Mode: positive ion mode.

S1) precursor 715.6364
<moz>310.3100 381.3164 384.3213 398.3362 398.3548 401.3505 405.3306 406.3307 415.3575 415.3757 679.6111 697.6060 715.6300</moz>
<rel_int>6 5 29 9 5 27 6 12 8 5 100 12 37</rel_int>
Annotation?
Ranked ion formulas (unconfirmed): C45H83N2O4+ 0.21. Neutral losses: 2 H2O to 679.6111. tR 564 s.

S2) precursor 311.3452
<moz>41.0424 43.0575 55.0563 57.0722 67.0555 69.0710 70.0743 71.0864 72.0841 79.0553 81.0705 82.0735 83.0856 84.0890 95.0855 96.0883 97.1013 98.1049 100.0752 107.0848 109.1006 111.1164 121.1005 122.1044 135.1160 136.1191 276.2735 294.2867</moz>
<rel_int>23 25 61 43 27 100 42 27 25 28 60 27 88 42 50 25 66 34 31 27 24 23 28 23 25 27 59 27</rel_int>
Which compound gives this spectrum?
Low-mass fragments fit 111.1164 C8H15+, 97.1013 C7H13+, 83.0856 C6H11+, 81.0705 C6H9+, 79.0553 C6H7+, 71.0864 C5H11+, 69.0710 C5H9+, 67.0555 C5H7+. tR 567 s.

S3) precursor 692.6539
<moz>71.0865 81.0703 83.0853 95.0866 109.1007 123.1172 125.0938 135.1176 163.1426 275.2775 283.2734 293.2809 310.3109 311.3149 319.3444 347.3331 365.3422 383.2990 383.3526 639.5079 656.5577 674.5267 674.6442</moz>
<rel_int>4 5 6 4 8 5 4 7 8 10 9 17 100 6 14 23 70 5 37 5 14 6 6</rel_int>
<ion>"C5H11+" "C6H9+" "C6H11+" "C7H11+" "C8H13+" "C9H15+" "" "C10H15+" "" "" "" "" "C20H40NO+" "" "" "C24H43O+" "C24H45O2+" "" "C24H47O3+" "" "" "" "C44H84NO3+ (loss of H2O)"</ion>
Annotation?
Ion formula probably C44H86NO4+. This ion alone may not settle the call. Estimated probability 0.65. tR 563 s.

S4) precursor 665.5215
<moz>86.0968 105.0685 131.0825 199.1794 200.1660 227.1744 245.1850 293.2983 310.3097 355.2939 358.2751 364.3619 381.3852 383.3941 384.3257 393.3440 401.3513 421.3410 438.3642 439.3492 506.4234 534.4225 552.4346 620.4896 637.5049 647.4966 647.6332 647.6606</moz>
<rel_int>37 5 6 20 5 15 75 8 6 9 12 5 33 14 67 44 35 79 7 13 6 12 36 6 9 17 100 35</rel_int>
<ion>"C5H12N+" "C8H9+" "C5H11N2O2+" "C11H23N2O+" "C11H22NO2+" "C12H23N2O2+" "C12H25N2O3+" "" "C20H40NO+" "C20H39N2O3+" "C23H36NO2+" "" "C24H49N2O+" "" "" "C19H45N4O4+" "" "" "" "C20H47N4O6+" "" "C31H56N3O4+ (loss of C6H13NO2)" "C31H58N3O5+ (loss of C6H11NO)" "" "" "" "" ""</ion>
Which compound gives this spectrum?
Likely formula C37H68N4O6 ([M+H]+, ion C37H69N4O6+). Estimated probability 0.92. tR 565 s.

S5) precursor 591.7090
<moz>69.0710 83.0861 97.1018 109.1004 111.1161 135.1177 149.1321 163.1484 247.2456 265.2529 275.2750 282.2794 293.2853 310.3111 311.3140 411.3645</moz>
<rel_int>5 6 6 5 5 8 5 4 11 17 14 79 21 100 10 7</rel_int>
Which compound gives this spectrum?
Low-mass fragments fit 135.1177 C10H15+, 111.1161 C8H15+, 97.1018 C7H13+, 83.0861 C6H11+, 69.0710 C5H9+. tR 559 s.

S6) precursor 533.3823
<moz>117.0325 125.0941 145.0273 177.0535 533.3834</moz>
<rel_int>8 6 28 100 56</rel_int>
<ion>"C8H5O+" "" "C9H5O2+" "C10H9O3+" "C32H53O6+ (precursor)"</ion>
Identity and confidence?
Likely COc1cc(C=CC(=O)OCCCCCCCCCCCCCCCCCCCCCC(=O)O)ccc1O or a close isomer (C32H52O6, [M+H]+). Class: Cinnamic acids and derivatives. Estimated probability 0.71. tR 566 s.
Possible structures for C32H52O6 [M+H]+ (probability): COc1cc(C=CC(=O)OCCCCCCCCCCCCCCCCCCCCCC(=O)O)ccc1O 0.71; other 0.29

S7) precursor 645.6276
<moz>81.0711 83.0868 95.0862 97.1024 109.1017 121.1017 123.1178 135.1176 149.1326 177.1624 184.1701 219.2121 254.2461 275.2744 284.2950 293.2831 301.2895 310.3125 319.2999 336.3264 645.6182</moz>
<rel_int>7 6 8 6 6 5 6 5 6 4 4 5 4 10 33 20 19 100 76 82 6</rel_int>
<ion>"C6H9+" "C6H11+" "C7H11+" "C7H13+" "C8H13+" "C9H13+" "C9H15+" "C10H15+" "C11H17+" "C13H21+" "C11H22NO+" "C16H27+" "C16H32NO+" "C20H35+" "C18H38NO+" "C20H37O+" "C22H37+" "C20H40NO+" "C22H39O+" "C22H42NO+" ""</ion>
What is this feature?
Tentatively N-[6-[[(Z)-octadec-9-enoyl]amino]hexyl]octadec-9-enamide, CCCCCCCCC=CCCCCCCCC(=O)NCCCCCCNC(=O)CCCCCCCC=CCCCCCCCC or a related isomer (C42H80N2O2, [M+H]+). A better scan would help confirm this. Estimated probability 0.65. tR 564 s.
Possible structures for C42H80N2O2 [M+H]+ (probability): N-[6-[[(Z)-octadec-9-enoyl]amino]hexyl]octadec-9-enamide, CCCCCCCCC=CCCCCCCCC(=O)NCCCCCCNC(=O)CCCCCCCC=CCCCCCCCC 0.65; other 0.35

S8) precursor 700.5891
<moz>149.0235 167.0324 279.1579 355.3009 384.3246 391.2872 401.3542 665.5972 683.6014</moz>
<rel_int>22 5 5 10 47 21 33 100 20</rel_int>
<ion>"C8H5O3+" "" "C16H23O4+" "C25H39O+" "C26H42NO+" "C24H39O4+" "" "" ""</ion>
Best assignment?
Ion formula probably C44H78NO5+. Estimated probability 0.51. tR 564 s.

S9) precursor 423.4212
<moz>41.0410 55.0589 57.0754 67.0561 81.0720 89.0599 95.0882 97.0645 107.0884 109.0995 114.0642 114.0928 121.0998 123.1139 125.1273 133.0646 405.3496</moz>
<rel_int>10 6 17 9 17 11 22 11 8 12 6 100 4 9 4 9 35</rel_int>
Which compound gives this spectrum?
Ion formula probably C28H55O2+. A better scan would help confirm this. tR 565 s.

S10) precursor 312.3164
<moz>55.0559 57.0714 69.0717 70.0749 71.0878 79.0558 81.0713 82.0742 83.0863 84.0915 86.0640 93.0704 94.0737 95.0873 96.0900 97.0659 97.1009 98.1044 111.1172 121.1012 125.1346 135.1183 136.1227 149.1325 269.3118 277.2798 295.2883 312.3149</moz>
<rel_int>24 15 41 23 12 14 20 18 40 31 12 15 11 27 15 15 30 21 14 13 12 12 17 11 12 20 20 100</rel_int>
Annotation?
Neutral losses: NH3 to 295.2883, H2O + NH3 to 277.2798, HNCO to 269.3118. Low-mass fragments fit 111.1172 C8H15+, 97.1009 C7H13+, 93.0704 C7H9+, 83.0863 C6H11+, 81.0713 C6H9+, 79.0558 C6H7+, 57.0714 C4H9+. tR 559 s.

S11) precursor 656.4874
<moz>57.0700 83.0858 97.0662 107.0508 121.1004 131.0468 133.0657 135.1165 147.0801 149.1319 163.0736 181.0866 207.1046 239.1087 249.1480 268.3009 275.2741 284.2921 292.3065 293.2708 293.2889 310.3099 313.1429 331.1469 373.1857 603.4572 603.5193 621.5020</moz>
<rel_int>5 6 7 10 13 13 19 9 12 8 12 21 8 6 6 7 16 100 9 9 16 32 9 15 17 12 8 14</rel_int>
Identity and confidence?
Low-mass fragments fit 97.0662 C6H9O+, 83.0858 C6H11+, 57.0700 C4H9+. tR 558 s.

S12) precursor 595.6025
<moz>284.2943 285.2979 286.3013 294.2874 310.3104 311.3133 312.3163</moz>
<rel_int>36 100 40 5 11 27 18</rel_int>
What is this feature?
Ion formula probably C38H77N2O2+. What was isolated is the M+2 isotope of that ion. tR 561 s.

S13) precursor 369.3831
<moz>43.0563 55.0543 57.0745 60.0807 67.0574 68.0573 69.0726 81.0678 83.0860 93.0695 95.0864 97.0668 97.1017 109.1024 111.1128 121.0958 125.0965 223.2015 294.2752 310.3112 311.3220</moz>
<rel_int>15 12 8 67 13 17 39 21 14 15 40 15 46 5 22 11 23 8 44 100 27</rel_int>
<ion>"" "C4H7+" "" "C3H10N+" "" "" "" "" "C6H11+" "C7H9+" "C7H11+" "" "C7H13+" "C8H13+" "" "" "C8H13O+" "" "" "C20H40NO+ (loss of C3H9N)" ""</ion>
What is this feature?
Ion formula probably C23H49N2O+. A better scan would help confirm this. Estimated probability 0.84. tR 561 s.

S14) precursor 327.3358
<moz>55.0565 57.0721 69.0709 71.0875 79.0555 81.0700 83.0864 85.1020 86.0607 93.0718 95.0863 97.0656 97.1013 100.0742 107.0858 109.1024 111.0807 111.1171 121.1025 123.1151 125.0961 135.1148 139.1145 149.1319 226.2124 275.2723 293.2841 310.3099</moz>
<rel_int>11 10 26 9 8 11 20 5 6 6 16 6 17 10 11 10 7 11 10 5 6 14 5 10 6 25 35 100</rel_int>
<ion>"" "" "C5H9+" "" "C6H7+" "C6H9+" "C6H11+" "C6H13+" "C4H8NO+" "" "C7H11+" "C6H9O+" "C7H13+" "" "C8H11+" "C8H13+" "C7H11O+" "C8H15+" "C9H13+" "" "C8H13O+" "" "" "C11H17+ (loss of C9H26N2O)" "" "" "" "C20H40NO+ (loss of NH3)"</ion>
Which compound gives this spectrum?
Likely formula C20H42N2O ([M+H]+, ion C20H43N2O+). Estimated probability 0.87. tR 563 s.

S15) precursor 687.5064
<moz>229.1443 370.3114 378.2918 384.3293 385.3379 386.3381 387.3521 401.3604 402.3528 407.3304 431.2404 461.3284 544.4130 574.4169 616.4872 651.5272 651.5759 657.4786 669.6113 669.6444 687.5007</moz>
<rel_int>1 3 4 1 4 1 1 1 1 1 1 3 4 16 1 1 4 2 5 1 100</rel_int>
<ion>"" "" "C23H37N3Na+" "C26H42NO+" "" "" "C24H43N4+" "" "" "" "C23H36NaO6+" "" "" "" "C36H67NNaO5+ (loss of CHN3O)" "" "" "" "" "" "C37H68N4NaO6+ (precursor)"</ion>
Best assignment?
Likely formula C37H68N4O6 ([M+Na]+, ion C37H68N4NaO6+). This ion alone may not settle the call. Estimated probability 0.86. tR 566 s.

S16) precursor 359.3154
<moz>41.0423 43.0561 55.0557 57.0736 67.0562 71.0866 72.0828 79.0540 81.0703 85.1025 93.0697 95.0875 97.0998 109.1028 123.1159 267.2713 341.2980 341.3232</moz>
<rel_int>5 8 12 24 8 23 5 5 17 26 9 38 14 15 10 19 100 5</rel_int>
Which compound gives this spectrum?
The ion is C21H43O4+. A better scan would help confirm this. Much of the strong signal is not assigned to this ion. tR 567 s.

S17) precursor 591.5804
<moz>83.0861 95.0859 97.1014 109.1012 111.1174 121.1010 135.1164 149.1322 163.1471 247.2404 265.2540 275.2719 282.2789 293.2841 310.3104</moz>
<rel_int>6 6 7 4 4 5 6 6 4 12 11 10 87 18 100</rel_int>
<ion>"C6H11+" "C7H11+" "C7H13+" "C8H13+" "C8H15+" "C9H13+" "C10H15+" "C11H17+" "C12H19+" "" "C18H33O+" "" "C18H36NO+" "C20H37O+" "C20H40NO+"</ion>
Annotation?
Ion formula probably C38H75N2O2+. Estimated probability 0.68. tR 562 s.

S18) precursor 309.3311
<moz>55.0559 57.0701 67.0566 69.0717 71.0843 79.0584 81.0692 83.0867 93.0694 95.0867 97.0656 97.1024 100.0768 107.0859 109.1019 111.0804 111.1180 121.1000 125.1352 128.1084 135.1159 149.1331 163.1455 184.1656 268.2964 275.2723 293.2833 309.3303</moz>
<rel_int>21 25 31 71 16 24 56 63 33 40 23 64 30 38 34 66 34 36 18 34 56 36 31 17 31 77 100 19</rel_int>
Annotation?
Low-mass fragments fit 109.1019 C8H13+, 107.0859 C8H11+, 100.0768 C5H10NO+, 97.1024 C7H13+, 95.0867 C7H11+, 83.0867 C6H11+, 71.0843 C5H11+, 57.0701 C4H9+. tR 562 s.

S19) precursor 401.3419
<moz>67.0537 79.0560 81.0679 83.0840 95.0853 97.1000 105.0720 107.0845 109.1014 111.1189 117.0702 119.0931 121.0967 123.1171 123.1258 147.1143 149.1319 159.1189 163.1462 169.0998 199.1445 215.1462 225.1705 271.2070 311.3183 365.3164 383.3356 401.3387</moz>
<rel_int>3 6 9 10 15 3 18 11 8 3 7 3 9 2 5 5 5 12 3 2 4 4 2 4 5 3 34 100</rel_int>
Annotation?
Likely formula C27H44O2 ([M+H]+, ion C27H45O2+). tR 566 s.

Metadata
MS platform: TripleTOF 5600
Study design: Untargeted metabolomics of soil samples was used to study how soil metabolites change under different nitrogen deposition conditions.
Run type: pooled QC
Method: positive mode, TripleTOF 5600
Study: Nitrogen deposition soil samples
Keywords: untargeted soil metabolomics
MassIVE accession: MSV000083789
